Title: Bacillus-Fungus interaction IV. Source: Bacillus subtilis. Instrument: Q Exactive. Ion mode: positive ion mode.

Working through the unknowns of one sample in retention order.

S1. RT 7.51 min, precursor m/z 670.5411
81.0701 100 C6H9+
93.0700 28 C7H9+
95.0856 82 C7H11+
107.0856 46 C8H11+
109.1013 56 C8H13+
117.0547 28 C5H9O3+
121.1012 46 C9H13+
123.1169 32 C9H15+
135.1168 28 C10H15+
149.1326 30 C11H17+
[M+NH4]+ of C42H68O5, probably CC(=O)OCC(COCC=C(C)CCC=C(C)CCC=C(C)CCC=C(C)CCC=C(C)CCC=C(C)CCC=C(C)C)OC(C)=O. Class: Prenol lipids.
Ranked candidates for C42H68O5 [M+NH4]+: 76% CC(=O)OCC(COCC=C(C)CCC=C(C)CCC=C(C)CCC=C(C)CCC=C(C)CCC=C(C)CCC=C(C)C)OC(C)=O; 24% other

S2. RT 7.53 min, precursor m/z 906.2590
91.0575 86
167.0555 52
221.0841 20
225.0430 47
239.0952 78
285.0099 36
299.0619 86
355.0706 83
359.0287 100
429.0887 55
Reads as siloxane background ion.

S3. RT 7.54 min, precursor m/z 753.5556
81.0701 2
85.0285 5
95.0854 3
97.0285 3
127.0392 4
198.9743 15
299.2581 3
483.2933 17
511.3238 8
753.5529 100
By mass alone: 127.0392 C6H7O3+, 97.0285 C5H5O2+, 95.0854 C7H11+, 85.0285 C4H5O2+, 81.0701 C6H9+. No confident formula. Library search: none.

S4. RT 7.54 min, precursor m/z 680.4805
327.0784 11 C18H16O4P+
383.1409 31 C22H24O4P+
439.2035 54 C26H32O4P+
495.2661 100 C30H40O4P+
551.3287 49 C34H48O4P+
607.3914 48 C38H56O4P+ loss of C4H11N
663.4540 31 C42H64O4P+ loss of NH3
[M+NH4]+ of C42H63O4P, probably Tris(2,4-di-tert-butylphenyl)phosphate, CC(C)(C)c1ccc(OP(=O)(Oc2ccc(C(C)(C)C)cc2C(C)(C)C)Oc2ccc(C(C)(C)C)cc2C(C)(C)C)c(C(C)(C)C)c1. Class: Organic phosphoric acids and derivatives.
Ranked candidates for C42H63O4P [M+NH4]+: 84% Tris(2,4-di-tert-butylphenyl)phosphate, CC(C)(C)c1ccc(OP(=O)(Oc2ccc(C(C)(C)C)cc2C(C)(C)C)Oc2ccc(C(C)(C)C)cc2C(C)(C)C)c(C(C)(C)C)c1; 16% other

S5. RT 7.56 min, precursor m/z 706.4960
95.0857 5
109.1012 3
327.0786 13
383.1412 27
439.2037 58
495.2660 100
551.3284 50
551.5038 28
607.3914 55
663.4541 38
Candidate ion formulas, none certain: C44H69NO4P+, score 0.10. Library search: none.

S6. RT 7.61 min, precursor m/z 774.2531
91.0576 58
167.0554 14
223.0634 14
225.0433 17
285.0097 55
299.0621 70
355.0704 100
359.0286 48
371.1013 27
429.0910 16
Reads as siloxane background ion.

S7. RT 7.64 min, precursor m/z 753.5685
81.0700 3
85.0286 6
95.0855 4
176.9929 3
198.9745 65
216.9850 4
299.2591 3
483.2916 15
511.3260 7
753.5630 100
By mass alone: 95.0855 C7H11+, 85.0286 C4H5O2+. No confident formula. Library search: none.

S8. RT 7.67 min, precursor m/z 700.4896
95.0856 22 C7H11+
120.9662 100
164.0085 61 C2H8NNaO4P+
523.4729 42 C33H63O4+
537.4891 22 C34H65O4+
545.4537 40 C33H62NaO4+
559.4687 27 C34H64NaO4+
643.4318 36 C33H65NaO8P+ loss of C3H7N
657.4485 18 C34H67NaO8P+ loss of C2H5N
700.4896 32 precursor
Ion formula C36H72NNaO8P+; adduct and structure open. Class: Glycerophospholipids.
